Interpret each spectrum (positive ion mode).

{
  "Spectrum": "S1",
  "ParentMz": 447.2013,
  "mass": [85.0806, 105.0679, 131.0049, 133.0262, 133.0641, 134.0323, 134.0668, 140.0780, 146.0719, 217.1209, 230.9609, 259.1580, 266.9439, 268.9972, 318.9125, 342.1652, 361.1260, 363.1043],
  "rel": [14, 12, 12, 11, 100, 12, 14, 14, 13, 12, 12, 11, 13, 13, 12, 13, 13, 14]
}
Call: Tentative composition C24H31O8+. Retention 5.4 min.

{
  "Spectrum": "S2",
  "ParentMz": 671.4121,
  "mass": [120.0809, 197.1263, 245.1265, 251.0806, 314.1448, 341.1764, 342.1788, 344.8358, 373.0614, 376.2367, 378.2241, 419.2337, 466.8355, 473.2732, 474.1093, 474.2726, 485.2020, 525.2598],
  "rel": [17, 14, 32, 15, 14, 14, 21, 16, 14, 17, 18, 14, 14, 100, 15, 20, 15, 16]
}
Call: Tentative composition C35H55N6O7+. This scan alone may not settle the call. Estimated probability 0.77. Retention 4.3 min.
Peak assignments: 120.0809 C8H10N+; 251.0806 C15H11N2O2+; 314.1448 C12H20N5O5+; 378.2241 C16H32N3O7+; 419.2337 C26H31N2O3+; 474.2726 C24H36N5O5+; 485.2020 C24H29N4O7+; 525.2598 C29H37N2O7+
Ranked candidates: CC(C)CC(NC(=O)C(Cc1ccccc1)NC(=O)C1CCCN1C(=O)C1CCCN1C(=O)C(NC(=O)C(N)C(C)C)C(C)C)C(=O)O as [M+H]+, p=0.10; CCC(C)C(NC(=O)C(CC(C)C)NC(=O)C(Cc1ccc(O)cc1)NC(=O)C(NC(=O)C(N)Cc1ccccc1)C(C)C)C(=O)O as [M+NH4]+, p=0.03; something else, p=0.87

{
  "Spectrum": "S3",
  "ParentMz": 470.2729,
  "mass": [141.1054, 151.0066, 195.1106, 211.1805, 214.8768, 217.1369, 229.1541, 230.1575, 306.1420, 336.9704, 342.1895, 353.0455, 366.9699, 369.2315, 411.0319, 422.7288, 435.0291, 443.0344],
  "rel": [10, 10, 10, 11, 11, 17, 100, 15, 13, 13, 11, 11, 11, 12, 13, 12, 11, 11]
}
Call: No confident formula. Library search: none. Retention 3.8 min.

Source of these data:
Source given for the study: Homo sapiens
MS platform: maXis
Preparation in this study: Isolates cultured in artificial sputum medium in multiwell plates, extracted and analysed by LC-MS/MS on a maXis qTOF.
Material: culture
Medium: artificial sputum medium
Data set: CF Strains ASM Media
Tags: Cystic Fibrosis, isolates, pathogen
